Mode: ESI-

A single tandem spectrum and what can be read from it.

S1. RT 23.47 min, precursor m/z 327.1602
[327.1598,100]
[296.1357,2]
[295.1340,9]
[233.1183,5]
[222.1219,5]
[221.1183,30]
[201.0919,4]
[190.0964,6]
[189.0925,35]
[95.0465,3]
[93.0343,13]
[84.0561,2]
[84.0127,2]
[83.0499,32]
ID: Assigned ions: 189.0925 C12H13O2-, 83.0499 C5H7O-. Tentatively 1,7-bis(4-hydroxyphenyl)-5-methoxyheptan-3-one, COC(CCc1ccc(O)cc1)CC(=O)CCc1ccc(O)cc1 or a related isomer (C20H24O4, [M-H]-).
Structure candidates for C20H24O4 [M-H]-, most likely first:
1,7-bis(4-hydroxyphenyl)-5-methoxyheptan-3-one, COC(CCc1ccc(O)cc1)CC(=O)CCc1ccc(O)cc1: 0.37
COC(CCc1ccc(O)cc1)CC(=O)CCc1cccc(O)c1 (in silico): 0.03
something else: 0.60
